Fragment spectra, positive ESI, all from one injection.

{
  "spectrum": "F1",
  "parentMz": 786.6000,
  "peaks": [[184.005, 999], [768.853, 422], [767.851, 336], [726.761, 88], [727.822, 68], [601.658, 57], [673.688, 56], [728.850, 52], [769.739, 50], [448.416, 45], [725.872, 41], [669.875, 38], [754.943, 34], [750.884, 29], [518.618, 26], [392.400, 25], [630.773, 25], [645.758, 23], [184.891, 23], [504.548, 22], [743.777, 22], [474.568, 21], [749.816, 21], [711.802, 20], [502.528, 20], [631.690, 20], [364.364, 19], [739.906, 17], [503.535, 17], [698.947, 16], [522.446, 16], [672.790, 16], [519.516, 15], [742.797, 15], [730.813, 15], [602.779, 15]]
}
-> Best ion formula, uncertain: C44H85NO8P+. Eluted at 4067 s.

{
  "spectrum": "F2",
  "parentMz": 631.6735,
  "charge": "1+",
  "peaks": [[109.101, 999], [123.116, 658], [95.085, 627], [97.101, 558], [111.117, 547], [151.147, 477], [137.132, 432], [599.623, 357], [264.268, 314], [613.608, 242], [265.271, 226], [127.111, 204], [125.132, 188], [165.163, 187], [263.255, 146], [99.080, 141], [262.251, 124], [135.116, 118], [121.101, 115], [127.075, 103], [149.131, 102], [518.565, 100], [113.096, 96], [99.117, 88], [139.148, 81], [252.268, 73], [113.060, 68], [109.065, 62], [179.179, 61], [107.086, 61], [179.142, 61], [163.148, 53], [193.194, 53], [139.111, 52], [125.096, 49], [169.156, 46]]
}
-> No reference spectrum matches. Formula candidates: C44H87O+ (71% of fragment height). Small ions: 165.163 C12H21+, 163.148 C12H19+, 151.147 C11H19+, 139.148 C10H19+, 137.132 C10H17+, 135.116 C10H15+, 125.132 C9H17+, 123.116 C9H15+, 121.101 C9H13+, 111.117 C8H15+, 109.101 C8H13+, 107.086 C8H11+, 99.117 C7H15+, 97.101 C7H13+, 95.085 C7H11+. Eluted at 4068 s.

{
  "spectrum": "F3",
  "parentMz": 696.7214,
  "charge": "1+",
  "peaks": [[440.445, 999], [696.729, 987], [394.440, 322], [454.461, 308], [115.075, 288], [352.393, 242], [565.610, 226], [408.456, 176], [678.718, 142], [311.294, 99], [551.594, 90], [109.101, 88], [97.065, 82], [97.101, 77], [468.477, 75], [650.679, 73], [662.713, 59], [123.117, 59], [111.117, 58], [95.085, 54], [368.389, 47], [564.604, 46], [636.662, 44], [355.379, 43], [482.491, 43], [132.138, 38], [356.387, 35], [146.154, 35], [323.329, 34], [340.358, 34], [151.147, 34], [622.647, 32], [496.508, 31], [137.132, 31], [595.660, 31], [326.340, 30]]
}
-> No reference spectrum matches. Formula candidates: C45H94NO3+ (95% of fragment height). Small ions: 123.117 C9H15+, 111.117 C8H15+, 109.101 C8H13+, 97.101 C7H13+, 95.085 C7H11+. Eluted at 4072 s.

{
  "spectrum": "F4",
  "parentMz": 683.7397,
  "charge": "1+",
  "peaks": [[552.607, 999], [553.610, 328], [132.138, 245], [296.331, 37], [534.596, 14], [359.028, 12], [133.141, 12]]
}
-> Reads as inorganic or metal-containing ion. (p = 0.80). Eluted at 4076 s.

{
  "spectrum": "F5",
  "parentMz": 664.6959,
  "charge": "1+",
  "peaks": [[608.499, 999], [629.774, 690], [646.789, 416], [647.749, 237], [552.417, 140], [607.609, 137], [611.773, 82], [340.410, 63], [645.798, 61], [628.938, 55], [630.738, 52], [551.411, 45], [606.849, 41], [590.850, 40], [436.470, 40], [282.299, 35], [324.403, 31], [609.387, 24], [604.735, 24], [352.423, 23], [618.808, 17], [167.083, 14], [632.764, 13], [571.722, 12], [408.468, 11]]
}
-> Best ion formula, uncertain: C44H90NO2+. A better scan would help confirm this. Some main peaks are unassigned, so the spectrum may be mixed. Eluted at 4077 s.

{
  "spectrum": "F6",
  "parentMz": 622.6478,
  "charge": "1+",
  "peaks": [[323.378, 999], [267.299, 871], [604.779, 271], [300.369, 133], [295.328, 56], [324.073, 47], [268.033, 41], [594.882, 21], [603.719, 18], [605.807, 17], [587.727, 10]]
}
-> Best ion formula, uncertain: C41H84NO2+. A better scan would help confirm this. Some main peaks are unassigned, so the spectrum may be mixed. Eluted at 4080 s.

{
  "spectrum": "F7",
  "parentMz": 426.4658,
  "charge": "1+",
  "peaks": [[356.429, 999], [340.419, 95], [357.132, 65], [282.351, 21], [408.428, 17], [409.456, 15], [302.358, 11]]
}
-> Composition C28H60NO+; not identified further. A better scan would help confirm this. Some main peaks are unassigned, so the spectrum may be mixed. Eluted at 4082 s.

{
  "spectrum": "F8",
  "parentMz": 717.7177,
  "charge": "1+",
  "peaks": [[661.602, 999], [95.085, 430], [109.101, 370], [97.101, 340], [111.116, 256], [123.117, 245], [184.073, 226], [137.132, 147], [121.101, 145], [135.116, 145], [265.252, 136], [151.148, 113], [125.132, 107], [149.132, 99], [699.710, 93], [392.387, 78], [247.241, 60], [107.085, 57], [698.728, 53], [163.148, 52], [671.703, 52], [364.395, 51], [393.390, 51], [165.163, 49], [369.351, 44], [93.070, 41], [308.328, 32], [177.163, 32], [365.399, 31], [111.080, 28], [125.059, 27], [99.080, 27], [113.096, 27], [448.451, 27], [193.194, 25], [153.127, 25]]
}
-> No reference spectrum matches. Formula: undetermined. Small ions: 163.148 C12H19+, 151.148 C11H19+, 149.132 C11H17+, 137.132 C10H17+, 135.116 C10H15+, 125.132 C9H17+, 123.117 C9H15+, 121.101 C9H13+, 111.116 C8H15+, 109.101 C8H13+, 107.085 C8H11+, 97.101 C7H13+, 95.085 C7H11+. Eluted at 4087 s.

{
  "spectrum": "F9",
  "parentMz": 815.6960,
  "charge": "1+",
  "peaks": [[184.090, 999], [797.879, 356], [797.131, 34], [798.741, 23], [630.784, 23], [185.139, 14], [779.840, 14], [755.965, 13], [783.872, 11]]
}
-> A weak lead: SM 42:1;O2, C47H95N2O6P, [M+H]+. (p = 0.63). Eluted at 4090 s.

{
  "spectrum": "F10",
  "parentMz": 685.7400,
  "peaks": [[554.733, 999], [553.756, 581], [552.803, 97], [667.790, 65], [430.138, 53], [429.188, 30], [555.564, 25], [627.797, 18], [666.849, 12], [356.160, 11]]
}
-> Reads as inorganic or metal-containing ion. (p = 0.80). Eluted at 4091 s.

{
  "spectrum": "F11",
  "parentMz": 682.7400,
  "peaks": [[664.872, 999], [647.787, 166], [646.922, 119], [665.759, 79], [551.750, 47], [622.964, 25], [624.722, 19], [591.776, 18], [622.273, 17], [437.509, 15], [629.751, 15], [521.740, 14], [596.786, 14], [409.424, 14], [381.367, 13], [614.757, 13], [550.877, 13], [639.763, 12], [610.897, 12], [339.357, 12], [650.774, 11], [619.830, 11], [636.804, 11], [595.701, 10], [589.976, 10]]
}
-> Reads as inorganic or metal-containing ion. A better scan would help confirm this. (p = 0.67). Eluted at 4097 s.

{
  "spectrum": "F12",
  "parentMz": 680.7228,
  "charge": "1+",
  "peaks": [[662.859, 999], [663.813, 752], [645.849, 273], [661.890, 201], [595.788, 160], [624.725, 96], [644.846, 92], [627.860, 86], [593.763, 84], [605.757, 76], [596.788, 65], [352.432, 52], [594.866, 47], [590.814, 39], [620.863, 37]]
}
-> Reads as inorganic or metal-containing ion. A better scan would help confirm this. (p = 0.78). Eluted at 4099 s.

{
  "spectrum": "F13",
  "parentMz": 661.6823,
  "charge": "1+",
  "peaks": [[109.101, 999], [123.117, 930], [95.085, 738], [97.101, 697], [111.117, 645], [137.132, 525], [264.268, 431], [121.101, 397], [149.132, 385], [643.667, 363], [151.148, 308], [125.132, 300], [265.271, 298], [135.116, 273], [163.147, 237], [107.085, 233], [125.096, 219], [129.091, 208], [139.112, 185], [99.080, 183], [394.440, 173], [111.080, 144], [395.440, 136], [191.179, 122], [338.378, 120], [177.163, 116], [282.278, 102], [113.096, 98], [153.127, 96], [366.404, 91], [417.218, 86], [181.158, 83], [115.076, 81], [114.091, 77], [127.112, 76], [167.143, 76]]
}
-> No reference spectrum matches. Formula candidates: C45H89O2+ (86% of fragment height). If right, neutral C45H88O2, [M+H]+. If C45H89O2+: fragments: 191.179 C14H23+, 181.158 C12H21O+, 177.163 C13H21+, 167.143 C11H19O+, 163.147 C12H19+, 153.127 C10H17O+, 151.148 C11H19+, 149.132 C11H17+, 139.112 C9H15O+, 137.132 C10H17+, 135.116 C10H15+, 129.091 C7H13O2+, 127.112 C8H15O+, 125.132 C9H17+, 125.096 C8H13O+, 123.117 C9H15+, 121.101 C9H13+, 115.076 C6H11O2+, 113.096 C7H13O+, 111.117 C8H15+, 111.080 C7H11O+, 109.101 C8H13+, 107.085 C8H11+, 99.080 C6H11O+, 97.101 C7H13+, 95.085 C7H11+. Eluted at 4109 s.

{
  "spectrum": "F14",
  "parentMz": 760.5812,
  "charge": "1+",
  "peaks": [[184.000, 999, "C3H7NO6P+"], [742.839, 234], [741.849, 138], [713.974, 36], [743.746, 34], [504.463, 34], [714.878, 32], [700.815, 28], [505.300, 23], [619.701, 22], [712.838, 21], [660.844, 20], [575.748, 19], [699.725, 17], [431.157, 16], [280.933, 15], [496.444, 14], [702.783, 14], [724.853, 14], [728.869, 13], [185.048, 12], [522.587, 12], [478.477, 11], [703.845, 11]]
}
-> A weak lead: PC 34:1, C42H82NO8P, [M+H]+. (p = 0.51). Eluted at 4112 s.

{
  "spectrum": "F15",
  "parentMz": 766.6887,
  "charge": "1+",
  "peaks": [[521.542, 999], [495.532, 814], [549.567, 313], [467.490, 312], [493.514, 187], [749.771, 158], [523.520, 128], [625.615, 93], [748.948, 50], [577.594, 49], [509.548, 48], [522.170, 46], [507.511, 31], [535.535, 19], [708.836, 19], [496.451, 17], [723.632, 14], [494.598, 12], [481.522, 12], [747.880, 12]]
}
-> Composition C47H92NO6+; not identified further. A better scan would help confirm this. Eluted at 4115 s.

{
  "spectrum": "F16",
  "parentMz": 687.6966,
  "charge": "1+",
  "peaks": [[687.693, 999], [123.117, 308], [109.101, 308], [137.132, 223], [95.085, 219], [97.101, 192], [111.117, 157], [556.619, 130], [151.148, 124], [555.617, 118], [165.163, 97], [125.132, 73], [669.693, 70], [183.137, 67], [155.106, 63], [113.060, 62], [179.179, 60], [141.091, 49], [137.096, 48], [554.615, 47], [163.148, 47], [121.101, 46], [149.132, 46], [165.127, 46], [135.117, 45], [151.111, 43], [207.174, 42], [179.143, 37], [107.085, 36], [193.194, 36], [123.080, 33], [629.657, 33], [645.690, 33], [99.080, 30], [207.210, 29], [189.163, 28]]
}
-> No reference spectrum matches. Formula candidates: C47H91O2+ (86% of fragment height). Losses from the precursor: C2H2O to 645.690. Small ions: 165.163 C12H21+, 163.148 C12H19+, 151.148 C11H19+, 149.132 C11H17+, 137.132 C10H17+, 135.117 C10H15+, 125.132 C9H17+, 123.117 C9H15+, 121.101 C9H13+, 111.117 C8H15+, 109.101 C8H13+, 107.085 C8H11+, 97.101 C7H13+, 95.085 C7H11+. Eluted at 4116 s.

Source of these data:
Species: Homo sapiens
Acquired on: LTQ Orbitrap Velos
Study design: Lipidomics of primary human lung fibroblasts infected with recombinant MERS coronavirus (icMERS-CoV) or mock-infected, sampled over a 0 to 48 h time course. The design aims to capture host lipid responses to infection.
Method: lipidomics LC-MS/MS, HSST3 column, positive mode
Material: primary lung fibroblasts
Time: 48 h
Treatment: mock infection (control)
Data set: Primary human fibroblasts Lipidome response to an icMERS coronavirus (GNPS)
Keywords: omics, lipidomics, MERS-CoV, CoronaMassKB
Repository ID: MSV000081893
